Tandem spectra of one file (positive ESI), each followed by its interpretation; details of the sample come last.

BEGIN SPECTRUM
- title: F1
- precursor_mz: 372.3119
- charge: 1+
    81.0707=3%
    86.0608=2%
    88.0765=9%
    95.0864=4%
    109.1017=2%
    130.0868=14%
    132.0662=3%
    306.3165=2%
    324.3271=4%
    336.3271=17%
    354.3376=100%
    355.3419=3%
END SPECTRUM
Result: Ion formula C21H42NO4+; adduct and structure open. Much of the strong signal is not assigned to this ion. It comes off at 13.3 min.

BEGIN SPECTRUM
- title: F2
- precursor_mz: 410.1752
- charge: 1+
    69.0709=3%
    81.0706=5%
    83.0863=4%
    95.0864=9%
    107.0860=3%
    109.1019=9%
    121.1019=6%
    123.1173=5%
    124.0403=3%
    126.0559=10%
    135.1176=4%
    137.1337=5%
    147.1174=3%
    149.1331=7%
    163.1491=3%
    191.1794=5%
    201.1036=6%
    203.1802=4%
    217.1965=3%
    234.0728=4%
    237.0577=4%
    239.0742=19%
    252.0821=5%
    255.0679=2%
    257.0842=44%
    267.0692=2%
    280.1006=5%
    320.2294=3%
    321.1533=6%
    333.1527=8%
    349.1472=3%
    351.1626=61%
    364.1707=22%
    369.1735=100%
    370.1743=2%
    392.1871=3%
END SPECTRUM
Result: Losses from the precursor: CH2O2 to 364.1707. Formula candidates: C27H24NO3+ (87% of fragment height); C19H28N3O5S+ (94% of fragment height). If right, neutral C27H23NO3, [M+H]+. Under C27H24NO3+: peaks explained: 364.1707 C26H22NO+, 252.0821 C19H10N+, 135.1176 C10H15+, 126.0559 C6H8NO2+, 123.1173 C9H15+, 121.1019 C9H13+, 109.1019 C8H13+, 95.0864 C7H11+, 81.0706 C6H9+. It comes off at 13.3 min.

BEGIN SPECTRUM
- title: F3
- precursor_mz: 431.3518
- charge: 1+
    57.0708=16% = C4H9+
    69.0345=7% = C4H5O+
    69.0706=6% = C5H9+
    71.0865=15% = C5H11+
    81.0345=3%
    81.0706=9% = C6H9+
    83.0497=4%
    83.0863=7% = C6H11+
    85.1019=8% = C6H13+
    95.0863=9% = C7H11+
    97.1021=4%
    107.0861=5% = C8H11+
    109.1016=4% = C8H13+
    119.0862=82% = C9H11+
    123.1174=6% = C9H15+
    135.0809=37% = C9H11O+
    151.0756=14% = C9H11O2+
    164.0839=49% = C10H12O2+•
    165.0562=4% = C9H9O3+
    165.0914=100% = C10H13O2+
    166.0951=53%
    167.0710=54% = C9H11O3+
    177.0920=4%
    179.0718=3%
    179.1087=4%
    189.0923=4% = C12H13O2+
    193.0866=8% = C11H13O3+
    202.1091=4%
    203.1086=3%
    205.1224=14% = C13H17O2+
    206.1255=12%
    207.1025=11% = C12H15O3+
    221.1187=4% = C13H17O3+
    272.1508=4%
    277.2153=3%
    299.3156=4%
END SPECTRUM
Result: Ion formula C28H47O3+; adduct and structure open. A better scan would help confirm this. Confidence 0.92. It comes off at 13.3 min.

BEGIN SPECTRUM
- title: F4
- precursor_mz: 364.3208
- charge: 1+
    57.0707=2% = C4H9+
    69.0705=2% = C5H9+
    71.0861=2% = C5H11+
    80.0503=44% = C5H6N+
    81.0706=2% = C6H9+
    83.0859=2%
    95.0862=2% = C7H11+
    97.0655=3% = C6H9O+
    109.1019=2%
    189.8221=1%
    190.0872=4%
    218.0825=3%
    253.0895=2%
    266.2862=2% = C18H36N+ (C5H6O2 lost)
    319.1444=7%
    324.1564=7%
    364.3219=100% = C23H42NO2+ precursor
END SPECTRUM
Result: Tentative composition C23H42NO2+. Confidence 0.67. It comes off at 13.3 min.

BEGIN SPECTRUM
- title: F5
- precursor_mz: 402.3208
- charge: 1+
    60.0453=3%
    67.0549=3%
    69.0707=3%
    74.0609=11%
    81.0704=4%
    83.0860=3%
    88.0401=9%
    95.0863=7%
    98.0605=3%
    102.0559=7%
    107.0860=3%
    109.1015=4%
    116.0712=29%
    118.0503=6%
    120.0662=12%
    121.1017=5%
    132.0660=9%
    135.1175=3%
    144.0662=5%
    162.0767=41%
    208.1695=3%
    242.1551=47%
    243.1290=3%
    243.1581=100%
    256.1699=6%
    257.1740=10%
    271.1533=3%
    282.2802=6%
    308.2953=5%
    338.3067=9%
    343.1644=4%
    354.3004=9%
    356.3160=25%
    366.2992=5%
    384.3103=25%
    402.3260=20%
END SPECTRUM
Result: Likely formula C22H43NO5 ([M+H]+, ion C22H44NO5+). It comes off at 13.3 min.

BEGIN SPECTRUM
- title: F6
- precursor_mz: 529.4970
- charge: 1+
    55.0549=10% = C4H7+
    57.0707=16% = C4H9+
    67.0552=25% = C5H7+
    69.0708=26% = C5H9+
    71.0863=8% = C5H11+
    79.0552=6% = C6H7+
    81.0707=51% = C6H9+
    83.0863=28% = C6H11+
    93.0706=11% = C7H9+
    95.0864=48% = C7H11+
    97.1020=24% = C7H13+
    107.0862=11% = C8H11+
    109.1019=35% = C8H13+
    111.1174=8% = C8H15+
    119.0860=6% = C9H11+
    121.1013=16% = C9H13+
    123.1172=15% = C9H15+
    133.1017=8% = C10H13+
    135.1175=20% = C10H15+
    137.1330=7% = C10H17+
    149.1328=10% = C11H17+
    151.1483=6% = C11H19+
    156.8659=5%
    161.1316=7%
    163.1481=6% = C12H19+
    182.9549=5%
    198.9765=7%
    256.8177=5%
    262.2547=7%
    263.2576=8%
    264.2693=100%
    265.2734=71%
    340.3798=6%
    395.7212=5%
    511.4862=12%
    529.5015=36% = C36H65O2+ precursor
END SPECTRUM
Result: Ion formula C36H65O2+; adduct and structure open. Class: Fatty Acyls. Confidence 0.94. It comes off at 13.3 min.

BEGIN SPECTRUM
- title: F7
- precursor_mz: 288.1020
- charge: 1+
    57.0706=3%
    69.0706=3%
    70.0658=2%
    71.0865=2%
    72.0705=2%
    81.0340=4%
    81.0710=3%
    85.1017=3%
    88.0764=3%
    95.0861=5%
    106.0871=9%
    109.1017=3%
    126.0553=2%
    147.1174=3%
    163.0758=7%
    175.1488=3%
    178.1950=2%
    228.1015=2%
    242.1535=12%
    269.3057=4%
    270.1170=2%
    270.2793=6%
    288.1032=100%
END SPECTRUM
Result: Fragments with one fitting formula: 147.1174 C11H15+, 126.0553 C6H8NO2+, 109.1017 C8H13+, 106.0871 C4H12NO2+, 95.0861 C7H11+, 88.0764 C4H10NO+, 85.1017 C6H13+, 81.0340 C5H5O+, 70.0658 C4H8N+, 69.0706 C5H9+, 57.0706 C4H9+. Commonly read as 70.0658 (proline immonium), though other structures fit. It comes off at 13.3 min.

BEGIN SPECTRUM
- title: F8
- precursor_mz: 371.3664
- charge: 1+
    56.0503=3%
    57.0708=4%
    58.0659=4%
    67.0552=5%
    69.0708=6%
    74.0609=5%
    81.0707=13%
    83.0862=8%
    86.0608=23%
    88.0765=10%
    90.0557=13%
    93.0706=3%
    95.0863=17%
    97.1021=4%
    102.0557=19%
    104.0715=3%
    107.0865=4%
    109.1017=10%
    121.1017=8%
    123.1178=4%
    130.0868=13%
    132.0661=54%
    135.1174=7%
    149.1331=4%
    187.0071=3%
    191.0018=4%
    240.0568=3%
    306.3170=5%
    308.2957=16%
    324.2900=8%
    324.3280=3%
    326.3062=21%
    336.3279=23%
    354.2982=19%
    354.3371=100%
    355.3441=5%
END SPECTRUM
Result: Fragments with one fitting formula: 135.1174 C10H15+, 132.0661 C5H10NO3+, 130.0868 C6H12NO2+, 121.1017 C9H13+, 109.1017 C8H13+, 102.0557 C4H8NO2+, 95.0863 C7H11+, 90.0557 C3H8NO2+, 88.0765 C4H10NO+, 86.0608 C4H8NO+, 83.0862 C6H11+, 81.0707 C6H9+. It comes off at 13.3 min.

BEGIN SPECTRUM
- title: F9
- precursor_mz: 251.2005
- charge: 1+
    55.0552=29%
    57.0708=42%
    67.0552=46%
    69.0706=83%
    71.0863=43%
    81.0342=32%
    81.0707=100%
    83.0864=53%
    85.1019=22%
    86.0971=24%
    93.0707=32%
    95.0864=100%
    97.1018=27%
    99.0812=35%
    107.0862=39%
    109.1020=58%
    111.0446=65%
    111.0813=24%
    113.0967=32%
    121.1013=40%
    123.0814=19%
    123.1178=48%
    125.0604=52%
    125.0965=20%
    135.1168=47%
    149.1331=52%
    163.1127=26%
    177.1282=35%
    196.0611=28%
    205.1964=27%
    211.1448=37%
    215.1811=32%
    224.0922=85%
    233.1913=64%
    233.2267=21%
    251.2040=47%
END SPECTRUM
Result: Losses from the precursor: H2O to 233.1913, 2 H2O to 215.1811, CH2O2 to 205.1964. Fragments with one fitting formula: 163.1127 C11H15O+, 149.1331 C11H17+, 125.0965 C8H13O+, 125.0604 C7H9O2+, 123.1178 C9H15+, 123.0814 C8H11O+, 121.1013 C9H13+, 113.0967 C7H13O+, 111.0813 C7H11O+, 111.0446 C6H7O2+, 109.1020 C8H13+, 107.0862 C8H11+, 99.0812 C6H11O+, 97.1018 C7H13+, 95.0864 C7H11+, 93.0707 C7H9+, 86.0971 C5H12N+, 85.1019 C6H13+, 83.0864 C6H11+, 81.0707 C6H9+, 81.0342 C5H5O+, 71.0863 C5H11+, 69.0706 C5H9+. Commonly read as 86.0971 (leucine or isoleucine immonium), though other structures fit. It comes off at 13.3 min.

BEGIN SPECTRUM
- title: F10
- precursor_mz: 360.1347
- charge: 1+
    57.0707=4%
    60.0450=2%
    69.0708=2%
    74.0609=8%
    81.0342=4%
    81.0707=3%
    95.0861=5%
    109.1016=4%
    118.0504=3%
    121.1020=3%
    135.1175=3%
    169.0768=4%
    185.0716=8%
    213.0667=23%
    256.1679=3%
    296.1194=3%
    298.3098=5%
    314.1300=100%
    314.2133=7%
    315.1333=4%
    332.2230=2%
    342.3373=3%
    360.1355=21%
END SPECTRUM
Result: Losses from the precursor: CH2O2 to 314.1300. Formula candidates: C21H18N3O3+ (73% of fragment height). If right, neutral C21H17N3O3, [M+H]+. Under C21H18N3O3+: assigned ions: 314.1300 C20H16N3O+, 213.0667 C12H9N2O2+, 185.0716 C11H9N2O+, 169.0768 C11H9N2+, 95.0861 C7H11+, 74.0609 C3H8NO+. It comes off at 13.3 min.

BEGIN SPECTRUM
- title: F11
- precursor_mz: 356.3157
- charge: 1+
    69.0707=18% = C5H9+
    72.0453=29%
    81.0705=46% = C6H9+
    83.0863=26% = C6H11+
    93.0705=15% = C7H9+
    95.0863=48% = C7H11+
    107.0861=24% = C8H11+
    109.1016=41% = C8H13+
    116.0713=100%
    118.0504=75%
    121.1019=27% = C9H13+
    123.1174=17% = C9H15+
    133.1015=20% = C10H13+
    135.1173=56% = C10H15+
    147.1171=34% = C11H15+
    149.1335=44% = C11H17+
    161.1334=37% = C12H17+
    163.1489=24% = C12H19+
    175.1490=23% = C13H19+
    193.1231=15% = C12H17O2+
    195.1388=17% = C12H19O2+
    201.1645=24%
    207.1387=15%
    215.1799=42%
    221.1543=32%
    229.1960=15%
    235.1711=16%
    243.2112=15% = C18H27+
    247.1698=40%
    259.8645=19%
    261.1859=39%
    275.2019=24%
    296.2951=59%
    309.9029=26%
    310.0984=16%
    338.3435=31%
END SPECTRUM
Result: Tentative composition C21H42NO3+. Confidence 0.85. It comes off at 13.3 min.

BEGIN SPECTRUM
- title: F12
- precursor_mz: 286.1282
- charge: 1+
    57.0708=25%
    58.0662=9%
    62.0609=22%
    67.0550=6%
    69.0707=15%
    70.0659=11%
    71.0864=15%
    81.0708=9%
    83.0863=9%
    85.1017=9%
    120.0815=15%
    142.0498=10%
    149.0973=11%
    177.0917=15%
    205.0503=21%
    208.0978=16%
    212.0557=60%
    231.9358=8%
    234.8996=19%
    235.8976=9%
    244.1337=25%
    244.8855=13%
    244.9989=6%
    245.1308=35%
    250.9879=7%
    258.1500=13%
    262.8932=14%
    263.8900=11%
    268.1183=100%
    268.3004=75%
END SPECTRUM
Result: Losses from the precursor: H2O to 268.1183. Fragments with one fitting formula: 149.0973 C10H13O+, 120.0815 C8H10N+, 85.1017 C6H13+, 83.0863 C6H11+, 70.0659 C4H8N+, 69.0707 C5H9+, 67.0550 C5H7+. Commonly read as 120.0815 (phenylalanine immonium), though other structures fit. It comes off at 13.3 min.

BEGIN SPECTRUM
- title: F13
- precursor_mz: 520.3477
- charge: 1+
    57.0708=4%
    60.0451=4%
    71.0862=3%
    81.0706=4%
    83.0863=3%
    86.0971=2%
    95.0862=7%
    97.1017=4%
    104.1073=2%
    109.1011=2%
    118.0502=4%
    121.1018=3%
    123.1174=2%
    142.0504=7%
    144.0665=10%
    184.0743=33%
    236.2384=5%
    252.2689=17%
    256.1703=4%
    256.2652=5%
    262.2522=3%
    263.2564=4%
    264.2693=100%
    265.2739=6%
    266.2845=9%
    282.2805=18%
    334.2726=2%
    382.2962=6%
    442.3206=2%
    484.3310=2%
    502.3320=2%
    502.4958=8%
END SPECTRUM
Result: Fragments with one fitting formula: 144.0665 C6H10NO3+, 142.0504 C6H8NO3+, 95.0862 C7H11+. It comes off at 13.3 min.

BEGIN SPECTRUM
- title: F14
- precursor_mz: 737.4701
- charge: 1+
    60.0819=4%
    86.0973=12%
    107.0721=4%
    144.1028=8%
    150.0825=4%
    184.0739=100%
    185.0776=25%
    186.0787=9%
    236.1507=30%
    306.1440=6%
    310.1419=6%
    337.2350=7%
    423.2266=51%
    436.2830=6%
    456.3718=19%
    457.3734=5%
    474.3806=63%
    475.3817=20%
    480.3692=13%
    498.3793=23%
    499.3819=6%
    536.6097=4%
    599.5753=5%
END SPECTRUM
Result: Fragments with one fitting formula: 144.1028 C7H14NO2+, 86.0973 C5H12N+. It comes off at 13.3 min.

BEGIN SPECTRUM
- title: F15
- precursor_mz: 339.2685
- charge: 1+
    55.0551=33% = C4H7+
    57.0344=34% = C3H5O+
    57.0707=56% = C4H9+
    67.0549=39% = C5H7+
    69.0707=89% = C5H9+
    71.0863=46% = C5H11+
    79.0549=12% = C6H7+
    81.0707=86% = C6H9+
    83.0863=100% = C6H11+
    85.0656=18% = C5H9O+
    85.1019=19% = C6H13+
    93.0704=17% = C7H9+
    95.0863=96% = C7H11+
    97.0653=16% = C6H9O+
    97.1021=67% = C7H13+
    98.1055=12%
    107.0862=28% = C8H11+
    109.1020=66% = C8H13+
    111.0808=35% = C7H11O+
    111.1174=27% = C8H15+
    121.1017=54% = C9H13+
    123.1172=30% = C9H15+
    125.0969=14% = C8H13O+
    126.0556=13%
    135.1172=50% = C10H15+
    139.1123=15% = C9H15O+
    149.1327=24% = C11H17+
    153.1283=12% = C10H17O+
    163.1482=13% = C12H19+
    175.1490=14% = C13H19+
    199.1478=16%
    222.1864=17%
    304.3100=18%
    311.1756=16%
    321.2595=63% = C24H33+ (H2O lost)
    322.3166=15%
END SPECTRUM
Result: Tentative composition C24H35O+. A better scan would help confirm this. Confidence 0.83. It comes off at 13.3 min.

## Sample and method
Source given for the study: cereal vinegar sediment (food)
MS platform: Q Exactive HF-X
Material: cereal vinegar sediment
Method: positive mode, HSS T3, Q Exactive HF-X
Extract: 80% methanol
Project: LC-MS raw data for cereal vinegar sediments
